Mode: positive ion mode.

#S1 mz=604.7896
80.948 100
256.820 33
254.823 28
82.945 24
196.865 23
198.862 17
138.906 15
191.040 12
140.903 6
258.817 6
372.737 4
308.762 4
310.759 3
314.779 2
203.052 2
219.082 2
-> Likely inorganic or metal-containing ion. Retention 14 s.

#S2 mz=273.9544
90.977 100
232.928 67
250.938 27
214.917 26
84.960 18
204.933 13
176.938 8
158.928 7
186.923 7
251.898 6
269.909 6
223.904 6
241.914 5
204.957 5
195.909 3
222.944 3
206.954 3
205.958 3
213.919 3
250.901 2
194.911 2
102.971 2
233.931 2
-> Likely inorganic or metal-containing ion. Retention 13 s.

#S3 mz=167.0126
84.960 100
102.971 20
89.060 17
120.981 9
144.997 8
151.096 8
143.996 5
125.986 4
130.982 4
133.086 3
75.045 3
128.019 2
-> Likely inorganic or metal-containing ion. Retention 23 s.

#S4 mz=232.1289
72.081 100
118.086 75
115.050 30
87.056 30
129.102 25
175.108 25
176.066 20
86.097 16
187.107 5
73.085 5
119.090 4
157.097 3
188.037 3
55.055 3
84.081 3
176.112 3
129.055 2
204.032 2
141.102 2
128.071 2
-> Tentatively Gly-Gly-Val, CC(C)C(NC(=O)CNC(=O)CN)C(=O)O or a related isomer (C9H17N3O4, [M+H]+). Likely class: Carboxylic acids and derivatives. Retention 23 s.
Peak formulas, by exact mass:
72.081: C4H10N+
86.097: C5H12N+
87.056: C3H7N2O+
115.050: C4H7N2O2+
118.086: C5H12NO2+
129.102: C6H13N2O+
175.108: C7H15N2O3+ (loss of C2H3NO)
187.107: C8H15N2O3+ (loss of CH3NO)
Candidates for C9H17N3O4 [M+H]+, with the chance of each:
Gly-Gly-Val, CC(C)C(NC(=O)CNC(=O)CN)C(=O)O (66%)
2-[[2-[(2-aminoacetyl)amino]acetyl]amino]pentanoic acid, CCCC(NC(=O)CNC(=O)CN)C(=O)O (5%)
not listed (29%)

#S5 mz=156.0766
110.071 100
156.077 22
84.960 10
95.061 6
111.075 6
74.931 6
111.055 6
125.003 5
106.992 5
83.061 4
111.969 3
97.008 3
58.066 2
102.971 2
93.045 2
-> Likely histidine, NC(Cc1c[nH]cn1)C(=O)O (C6H9N3O2, [M+H]+). Likely class: Carboxylic acids and derivatives. Retention 17 s.
Peak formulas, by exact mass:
83.061: C4H7N2+ (piece *Cc1c[nH]cn1)
95.061: C5H7N2+ (loss of CH3NO2)
110.071: C5H8N3+ histidine immonium
111.055: C5H7N2O+ (loss of CH3NO)
156.077: precursor
Candidates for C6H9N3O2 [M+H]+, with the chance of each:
histidine, NC(Cc1c[nH]cn1)C(=O)O (77%)
not listed (23%)

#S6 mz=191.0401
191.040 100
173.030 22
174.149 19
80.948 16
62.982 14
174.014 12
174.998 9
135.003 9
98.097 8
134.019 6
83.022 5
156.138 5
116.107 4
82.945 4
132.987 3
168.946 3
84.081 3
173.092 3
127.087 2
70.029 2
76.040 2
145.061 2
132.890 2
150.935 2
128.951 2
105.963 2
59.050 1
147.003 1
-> Neutral losses: NH3 to 174.014, H2O to 173.030. Retention 17 s.

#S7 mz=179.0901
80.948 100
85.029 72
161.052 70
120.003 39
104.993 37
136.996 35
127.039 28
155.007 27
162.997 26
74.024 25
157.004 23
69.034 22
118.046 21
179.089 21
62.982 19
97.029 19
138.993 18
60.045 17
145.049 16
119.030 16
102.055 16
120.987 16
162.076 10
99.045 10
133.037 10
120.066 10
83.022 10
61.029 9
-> Small ions: 120.066 C4H10NO3+, 102.055 C4H8NO2+. Retention 14 s.

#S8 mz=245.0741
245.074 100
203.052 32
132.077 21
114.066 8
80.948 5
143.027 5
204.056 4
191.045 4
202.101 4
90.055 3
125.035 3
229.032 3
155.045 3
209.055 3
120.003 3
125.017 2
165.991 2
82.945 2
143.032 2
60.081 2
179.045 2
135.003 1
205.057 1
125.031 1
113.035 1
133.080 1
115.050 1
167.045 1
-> Best ion formula, uncertain: C7H14N2NaO6+. Retention 17 s.

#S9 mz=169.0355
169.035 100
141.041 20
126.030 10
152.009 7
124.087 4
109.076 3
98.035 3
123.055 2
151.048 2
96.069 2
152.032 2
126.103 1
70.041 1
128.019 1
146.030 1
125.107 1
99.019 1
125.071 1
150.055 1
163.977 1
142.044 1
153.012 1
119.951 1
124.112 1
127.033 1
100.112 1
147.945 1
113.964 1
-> Likely Uric acid, O=c1[nH]c(=O)c2[nH]c(O)nc2[nH]1 (C5H4N4O3, [M+H]+). Likely class: Imidazopyrimidines. Retention 19 s.
Peak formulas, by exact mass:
98.035: C3H4N3O+ (loss of C2HNO2)
99.019: C3H3N2O2+ (loss of C2H2N2O)
126.030: C4H4N3O2+ (loss of HNCO)
141.041: C4H5N4O2+ (loss of CO)
169.035: precursor
Candidates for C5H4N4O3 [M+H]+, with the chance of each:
Uric acid, O=c1[nH]c(=O)c2[nH]c(O)nc2[nH]1 (79%)
2,4-dihydro-1H-pyrazolo[4,3-d]pyrimidine-3,5,7-trione, O=c1[nH]c(=O)c2[nH][nH]c(=O)c2[nH]1 (5%)
not listed (16%)

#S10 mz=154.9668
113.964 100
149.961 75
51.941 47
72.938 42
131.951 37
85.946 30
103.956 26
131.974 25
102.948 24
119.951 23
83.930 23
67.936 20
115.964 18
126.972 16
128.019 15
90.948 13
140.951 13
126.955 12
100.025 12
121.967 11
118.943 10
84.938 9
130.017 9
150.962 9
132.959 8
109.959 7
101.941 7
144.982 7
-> Likely inorganic or metal-containing ion. Retention 12 s.

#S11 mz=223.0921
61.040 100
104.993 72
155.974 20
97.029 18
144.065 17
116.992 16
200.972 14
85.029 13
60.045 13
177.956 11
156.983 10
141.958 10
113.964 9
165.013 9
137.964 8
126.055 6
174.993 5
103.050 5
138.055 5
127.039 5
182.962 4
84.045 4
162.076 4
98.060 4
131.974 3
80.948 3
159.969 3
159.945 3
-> Tentatively NC(=O)NC1OC(CO)C(O)C(O)C1O (C7H14N2O6, [M+H]+). Likely class: Organooxygen compounds. Retention 18 s.
Peak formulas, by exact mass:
60.045: C2H6NO+
85.029: C4H5O2+
97.029: C5H5O2+
103.050: C3H7N2O2+
116.992: C2HN2O4+
126.055: C6H8NO2+ (loss of CH7NO4)
127.039: C6H7O3+ (loss of CH8N2O3)
144.065: C6H10NO3+ (loss of CH5NO3)
Candidates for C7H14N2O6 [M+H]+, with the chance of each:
NC(=O)NC1OC(CO)C(O)C(O)C1O (55%)
not listed (45%)

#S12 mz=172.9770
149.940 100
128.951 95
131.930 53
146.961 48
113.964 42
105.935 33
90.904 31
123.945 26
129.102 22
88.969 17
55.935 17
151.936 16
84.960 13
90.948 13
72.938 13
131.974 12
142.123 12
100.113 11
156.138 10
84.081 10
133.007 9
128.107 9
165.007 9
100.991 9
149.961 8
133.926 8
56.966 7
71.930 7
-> Likely inorganic or metal-containing ion. Retention 20 s.

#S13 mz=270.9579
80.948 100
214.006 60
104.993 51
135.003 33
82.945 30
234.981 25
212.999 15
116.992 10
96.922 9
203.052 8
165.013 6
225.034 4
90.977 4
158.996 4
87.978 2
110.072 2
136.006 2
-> Likely inorganic or metal-containing ion. A better scan would help confirm this. Retention 17 s.

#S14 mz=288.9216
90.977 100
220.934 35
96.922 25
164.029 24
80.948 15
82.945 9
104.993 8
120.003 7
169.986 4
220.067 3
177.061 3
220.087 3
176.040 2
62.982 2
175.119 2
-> Likely inorganic or metal-containing ion. Retention 14 s.

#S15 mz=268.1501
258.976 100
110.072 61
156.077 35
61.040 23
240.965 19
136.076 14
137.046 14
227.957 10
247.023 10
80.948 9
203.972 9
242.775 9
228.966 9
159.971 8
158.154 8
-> Small ions: 158.154 C9H20NO+, 137.046 C5H5N4O+. Retention 19 s.

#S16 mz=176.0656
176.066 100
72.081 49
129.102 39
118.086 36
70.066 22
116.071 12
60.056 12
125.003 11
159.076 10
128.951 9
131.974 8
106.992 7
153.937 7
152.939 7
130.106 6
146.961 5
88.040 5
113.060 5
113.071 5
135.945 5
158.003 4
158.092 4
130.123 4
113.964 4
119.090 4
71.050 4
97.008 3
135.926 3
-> Small ions: 113.071 C5H9N2O+, 88.040 C3H6NO2+. Retention 22 s.

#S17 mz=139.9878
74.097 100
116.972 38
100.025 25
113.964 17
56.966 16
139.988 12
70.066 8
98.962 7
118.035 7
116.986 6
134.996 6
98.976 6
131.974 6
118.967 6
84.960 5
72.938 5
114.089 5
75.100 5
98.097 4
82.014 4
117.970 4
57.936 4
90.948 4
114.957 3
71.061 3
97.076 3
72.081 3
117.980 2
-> Likely inorganic or metal-containing ion. A better scan would help confirm this. Retention 13 s.

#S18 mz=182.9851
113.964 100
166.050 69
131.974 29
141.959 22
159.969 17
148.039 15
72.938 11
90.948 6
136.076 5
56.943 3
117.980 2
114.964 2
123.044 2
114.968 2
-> Likely inorganic or metal-containing ion. Retention 24 s.

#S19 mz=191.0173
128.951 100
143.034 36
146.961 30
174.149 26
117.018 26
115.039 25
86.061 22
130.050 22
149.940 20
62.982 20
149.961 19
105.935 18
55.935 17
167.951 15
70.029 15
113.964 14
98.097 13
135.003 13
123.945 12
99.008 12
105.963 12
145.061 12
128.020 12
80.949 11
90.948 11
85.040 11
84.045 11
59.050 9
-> Likely inorganic or metal-containing ion. A better scan would help confirm this. Retention 21 s.

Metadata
Source: Homo sapiens
Instrument: Q Exactive
Sample: material: blood plasma
Project: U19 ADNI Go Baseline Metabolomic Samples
